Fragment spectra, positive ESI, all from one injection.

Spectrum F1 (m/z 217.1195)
DOMINANT, >20%: [134.0714 [C7H8N3+]	135.0660 [C6H7N4+]	149.0821 [C7H9N4+]	175.0977 [C9H11N4+]	176.0923	177.1006 [C8H11N5+•]	217.1189 [precursor]]
INTERMEDIATE, 5-20%: [110.0717 [C5H8N3+]	136.0738 [C6H8N4+•]	137.0821 [C6H9N4+]	161.0820 [C8H9N4+]	176.1051 [C9H12N4+•]	190.1080	200.0910]
Result: Ion formula probably C10H13N6+. Observed at 12.0 min.

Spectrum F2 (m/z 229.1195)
DOMINANT, >20%: [106.0403 [C5H4N3+]	147.0667 [C7H7N4+]	161.0820 [C8H9N4+]	187.0978 [C10H11N4+]	188.0923	188.1056 [C10H12N4+•]	202.1086 [C10H12N5+]	229.1192 [precursor]]
INTERMEDIATE, 5-20%: [110.0716 [C5H8N3+]	120.0558 [C6H6N3+]	122.0715 [C6H8N3+]	147.0787 [C8H9N3+•]	149.0821 [C7H9N4+]	189.1002]
Result: Ion formula probably C11H13N6+. Observed at 12.4 min.

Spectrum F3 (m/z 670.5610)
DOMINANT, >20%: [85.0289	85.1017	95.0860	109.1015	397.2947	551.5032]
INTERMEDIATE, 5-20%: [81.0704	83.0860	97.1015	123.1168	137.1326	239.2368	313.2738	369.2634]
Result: The ion is C39H76NO7+. Observed at 12.4 min.

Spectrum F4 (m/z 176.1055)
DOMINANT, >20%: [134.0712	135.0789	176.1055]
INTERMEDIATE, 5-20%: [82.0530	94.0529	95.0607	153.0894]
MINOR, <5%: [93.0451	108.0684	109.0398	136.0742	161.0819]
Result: No confident formula. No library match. Observed at 12.4 min.

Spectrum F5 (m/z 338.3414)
DOMINANT, >20%: [81.0705 [C6H9+]	83.0861 [C6H11+]	95.0860 [C7H11+]	97.1016 [C7H13+]	109.1015 [C8H13+]	111.1170 [C8H15+]	121.1015 [C9H13+]	135.1169 [C10H15+]	149.1325 [C11H17+]	303.3043	321.3148	338.3418 [precursor]]
INTERMEDIATE, 5-20%: [100.0762 [C5H10NO+]	111.0808 [C7H11O+]]
Result: Likely formula C22H43NO ([M+H]+, ion C22H44NO+). Observed at 12.5 min.

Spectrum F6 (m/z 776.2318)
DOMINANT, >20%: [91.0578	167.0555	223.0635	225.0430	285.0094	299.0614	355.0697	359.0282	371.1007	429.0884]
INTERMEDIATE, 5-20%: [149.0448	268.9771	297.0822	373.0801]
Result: Likely siloxane background ion. Observed at 12.5 min.

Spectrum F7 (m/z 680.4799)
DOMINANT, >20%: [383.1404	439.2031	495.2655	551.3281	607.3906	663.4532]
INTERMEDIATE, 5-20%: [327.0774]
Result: The ion is C42H67NO4P+. Observed at 12.6 min.

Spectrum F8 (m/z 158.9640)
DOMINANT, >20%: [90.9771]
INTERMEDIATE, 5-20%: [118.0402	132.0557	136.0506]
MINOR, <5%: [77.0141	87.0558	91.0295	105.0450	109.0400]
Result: No confident formula. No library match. Observed at 12.7 min.

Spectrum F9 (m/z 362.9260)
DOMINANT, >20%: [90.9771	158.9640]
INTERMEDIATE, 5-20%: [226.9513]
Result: Likely inorganic or metal-containing ion. Observed at 12.9 min.

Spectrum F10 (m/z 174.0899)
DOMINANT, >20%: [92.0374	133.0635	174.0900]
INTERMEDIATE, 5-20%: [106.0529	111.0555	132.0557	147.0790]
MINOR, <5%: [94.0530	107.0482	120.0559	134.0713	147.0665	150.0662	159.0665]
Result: Neutral losses: HCN to 147.0790. No confident formula. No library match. Observed at 12.9 min.

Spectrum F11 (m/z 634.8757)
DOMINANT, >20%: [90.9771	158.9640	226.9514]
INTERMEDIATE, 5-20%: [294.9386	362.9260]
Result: Likely inorganic or metal-containing ion. Observed at 12.9 min.

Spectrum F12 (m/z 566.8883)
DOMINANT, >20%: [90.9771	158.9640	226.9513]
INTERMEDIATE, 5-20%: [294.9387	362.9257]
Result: Likely inorganic or metal-containing ion. Observed at 13.0 min.

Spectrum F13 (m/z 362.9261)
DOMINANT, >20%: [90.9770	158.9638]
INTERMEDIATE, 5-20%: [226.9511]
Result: Likely inorganic or metal-containing ion. Observed at 13.0 min.

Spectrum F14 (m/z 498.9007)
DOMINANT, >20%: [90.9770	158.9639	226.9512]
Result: Probably not a sample metabolite as such: salt cluster ion, C7H3O10F6Na6+. Observed at 13.0 min.

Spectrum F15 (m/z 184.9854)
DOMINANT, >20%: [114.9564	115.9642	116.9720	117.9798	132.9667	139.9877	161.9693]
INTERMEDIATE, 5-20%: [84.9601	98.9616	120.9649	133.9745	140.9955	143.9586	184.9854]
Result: Likely inorganic or metal-containing ion. Observed at 13.0 min.

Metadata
Instrument: Q Exactive
Run type: standard
Method: Q Exactive, positive mode, top5 DDA
Project: Pseudonitzschia Cell Extracts 191228
